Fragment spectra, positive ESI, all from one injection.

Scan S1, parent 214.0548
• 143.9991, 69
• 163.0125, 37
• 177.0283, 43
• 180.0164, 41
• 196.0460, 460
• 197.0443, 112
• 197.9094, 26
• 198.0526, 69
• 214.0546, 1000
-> Ion formula C9H12NO3S+; adduct and structure open. A better scan would help confirm this. Elutes at 2.6 min.

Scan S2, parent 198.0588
• 91.0581, 32
• 139.0576, 24
• 146.9629, 32
• 150.0926, 50
• 156.0547, 28
• 158.9754, 21
• 159.0182, 22
• 163.0070, 21
• 165.0231, 54
• 166.0333, 139
• 167.0764, 32
• 177.0300, 37
• 180.0480, 911 "C9H10NOS+ loss of H2O"
• 181.0550, 210
• 182.0429, 40
• 183.0545, 33
• 183.8889, 36
• 198.0596, 1000 "C9H12NO2S+ (precursor)"
-> C9H12NO2S+; most likely C9H11NO2S as [M+H]+. No structure assigned. A better scan would help confirm this. Confidence 0.76. Elutes at 2.8 min.

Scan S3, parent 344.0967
• 83.0141, 12
• 95.0605, 18
• 132.9836, 18
• 164.0202, 10
• 166.0223, 26
• 196.0113, 14
• 224.0289, 14
• 264.1072, 13
• 269.0094, 12
• 297.0580, 11 "C17H11ClFN2+ loss of CH5NO"
• 298.0652, 33
• 302.9315, 12
• 315.0706, 126 "C17H13ClFN2O+ loss of CH3N"
• 317.0634, 29
• 318.0742, 14
• 327.0750, 21
• 342.0727, 11
• 344.0965, 1000 "C18H16ClFN3O+ (precursor)"
-> C18H16ClFN3O+; most likely C18H15ClFN3O as [M+H]+. No structure assigned. Confidence 0.71. Elutes at 2.5 min.
Structure candidates for C18H15ClFN3O [M+H]+, most likely first: Cc1ncc(CN)n1-c1ccc(Cl)cc1C(=O)c1ccccc1F (0.39); not listed (0.61)

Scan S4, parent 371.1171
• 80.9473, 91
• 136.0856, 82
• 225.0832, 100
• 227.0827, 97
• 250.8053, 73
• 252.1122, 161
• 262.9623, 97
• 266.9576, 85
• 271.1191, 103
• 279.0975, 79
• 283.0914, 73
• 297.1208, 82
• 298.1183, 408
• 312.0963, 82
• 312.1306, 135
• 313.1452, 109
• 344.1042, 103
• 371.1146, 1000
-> Mass differences fit HCN to 344.1042. Formula candidates: C18H19N4O3S+ 0.14. Elutes at 2.7 min.

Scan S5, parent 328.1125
• 120.0824, 19
• 136.0798, 10
• 150.0913, 47 "C9H12NO+ loss of C8H6N2OS"
• 168.0999, 11 "C9H14NO2+ loss of C8H4N2S"
• 180.0477, 10 "C9H10NOS+ loss of C8H8N2O"
• 182.0650, 52
• 255.1114, 35 "C15H15N2O2+ loss of C2H3NS"
• 269.1293, 18 "C16H17N2O2+ loss of CHNS"
• 270.1347, 11
• 280.1078, 40 "C16H14N3O2+ loss of CH4S"
• 281.1140, 16
• 295.1331, 37
• 296.1319, 10
• 297.1543, 27
• 312.0848, 13
• 313.0889, 48
• 314.0939, 13
• 328.1130, 1000 "C17H18N3O2S+ (precursor)"
-> Tentative composition C17H18N3O2S+. Confidence 0.66. Elutes at 2.8 min.

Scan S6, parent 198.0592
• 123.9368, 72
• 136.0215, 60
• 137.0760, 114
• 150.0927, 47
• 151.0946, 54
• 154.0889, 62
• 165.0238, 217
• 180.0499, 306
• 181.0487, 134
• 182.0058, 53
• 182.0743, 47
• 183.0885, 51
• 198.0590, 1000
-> Tentative composition C9H12NO2S+. A better scan would help confirm this. Elutes at 2.8 min.

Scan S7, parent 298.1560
• 240.1107, 19 "C14H14N3O+ loss of C3H6O"
• 243.1296, 8
• 266.1279, 11 "C16H16N3O+ loss of CH4O"
• 267.1355, 6
• 268.1089, 69 "C15H14N3O2+ loss of C2H6"
• 269.1082, 12
• 271.1254, 15
• 283.1319, 105
• 284.1328, 17
• 286.1523, 26
• 298.1562, 1000 "C17H20N3O2+ (precursor)"
-> Tentative composition C17H20N3O2+. A better scan would help confirm this. Confidence 0.68. Elutes at 2.7 min.

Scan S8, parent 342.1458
• 147.0567, 7
• 239.1117, 9
• 252.0766, 9 "C14H10N3O2+ loss of C4H10O2"
• 254.0935, 9 "C14H12N3O2+ loss of C4H8O2"
• 268.1098, 31
• 280.0711, 36 "C15H10N3O3+ loss of C3H10O"
• 281.0723, 8
• 282.1274, 19
• 283.1315, 12
• 295.0968, 35
• 296.0970, 9
• 299.1281, 8
• 310.1197, 43 "C17H16N3O3+ loss of CH4O"
• 311.1195, 13
• 312.1008, 12
• 327.1197, 15
• 330.1426, 7
• 342.1459, 1000 "C18H20N3O4+ (precursor)"
-> Tentative composition C18H20N3O4+. Confidence 0.65. Elutes at 2.8 min.

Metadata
Source: Homo sapiens
Mass spectrometer: maXis
Run details: run type: standard
Dataset: DrugMetabolism
MassIVE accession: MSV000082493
